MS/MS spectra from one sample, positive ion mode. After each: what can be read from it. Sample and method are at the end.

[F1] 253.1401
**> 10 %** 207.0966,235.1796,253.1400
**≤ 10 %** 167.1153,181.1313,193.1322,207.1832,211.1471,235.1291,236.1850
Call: Losses from the precursor: H2O to 235.1291, C2H6O to 207.0966. Observed at 3.5 min.

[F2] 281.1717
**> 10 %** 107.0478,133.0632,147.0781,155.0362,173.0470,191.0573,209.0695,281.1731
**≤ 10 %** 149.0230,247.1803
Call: Ion formula probably C16H25O4+. The call may need more than this one scan. Some main peaks are unassigned, so the spectrum may be mixed. Observed at 3.9 min.

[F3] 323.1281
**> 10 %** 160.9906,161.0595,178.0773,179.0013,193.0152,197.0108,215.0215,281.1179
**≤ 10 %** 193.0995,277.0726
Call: Likely calcium adduct ion: CaC17H24O2Na+. Estimated probability 0.56. Observed at 4.5 min.

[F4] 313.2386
**> 10 %** 95.0844 [C7H11+],105.0326 [C7H5O+],107.0852 [C8H11+],109.0984,135.1142 [C10H15+],141.1257 [C9H17O+],149.0588 [C9H9O2+],151.1090 [C10H15O+],159.1146 [C12H15+]
**≤ 10 %** 150.0632
Call: Ion formula probably C18H33O4+. Estimated probability 0.59. Observed at 5.0 min.

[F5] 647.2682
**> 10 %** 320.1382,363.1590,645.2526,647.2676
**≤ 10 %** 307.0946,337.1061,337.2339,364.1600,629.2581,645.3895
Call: Candidate ion formulas, none certain: C28H43N2O15+ (90% of fragment height). Observed at 5.6 min.

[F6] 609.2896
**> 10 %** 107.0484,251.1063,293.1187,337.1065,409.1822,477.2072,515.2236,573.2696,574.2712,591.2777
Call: Candidate ion formulas, none certain: C29H46NaO12+ (96% of fragment height). Losses from the precursor: H2O to 591.2777. Observed at 5.9 min.

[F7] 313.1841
**> 10 %** 91.0528 [C7H7+],105.0335 [C7H5O+],149.0589 [C9H9O2+],150.0612
**≤ 10 %** 81.0697 [C6H9+],83.0858 [C6H11+],95.0843 [C7H11+],169.1201 [C10H17O2+],185.0272,293.1838
Call: Ion formula probably C20H25O3+. The call may need more than this one scan. Estimated probability 0.60. Observed at 6.3 min.

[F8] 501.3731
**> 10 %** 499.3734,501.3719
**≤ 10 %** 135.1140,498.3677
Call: Ion formula probably C28H53O7+. Another ion of the same compound would help confirm this. Observed at 8.0 min.

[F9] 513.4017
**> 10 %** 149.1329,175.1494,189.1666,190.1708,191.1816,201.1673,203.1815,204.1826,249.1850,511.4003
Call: Ion formula probably C33H53O4+. Some main peaks are unassigned, so the spectrum may be mixed. Observed at 8.8 min.

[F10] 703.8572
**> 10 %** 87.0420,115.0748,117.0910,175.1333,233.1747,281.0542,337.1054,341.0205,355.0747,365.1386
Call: Reads as siloxane background ion. This scan alone may not settle the call. Estimated probability 0.83. Observed at 9.5 min.

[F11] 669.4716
**> 10 %** 669.4708 [C36H65N2O9+ precursor]
**≤ 10 %** 107.9649,115.9653,264.2664 [C18H34N+],282.2771 [C18H36NO+],365.1384 [C22H21O5+]
Call: Ion formula probably C36H65N2O9+. Estimated probability 0.54. Observed at 10.1 min.
Possible structures for C36H64N2O9 [M+H]+ (probability): CCCCCCCCCCCCCCC(O)C(O)C(COC1OC(CO)C(O)C(O)C1O)NC(=O)NCCCCCc1ccccc1 0.43 | not listed 0.57

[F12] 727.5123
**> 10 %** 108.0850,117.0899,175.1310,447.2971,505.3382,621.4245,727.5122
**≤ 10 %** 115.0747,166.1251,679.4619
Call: Unknown. Observed at 10.6 min.

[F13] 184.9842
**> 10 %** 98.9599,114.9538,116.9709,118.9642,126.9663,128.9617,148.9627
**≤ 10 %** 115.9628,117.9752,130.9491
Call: Reads as inorganic or metal-containing ion. Estimated probability 0.80. Observed at 11.7 min.

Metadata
Organism: Homo sapiens
Mass spectrometer: maXis
Sample: material: rectal swab; method: C18 RP-UHPLC, positive, Bruker maXis Impact; treatment: after probiotic supplement; clinical group: pregnant
Data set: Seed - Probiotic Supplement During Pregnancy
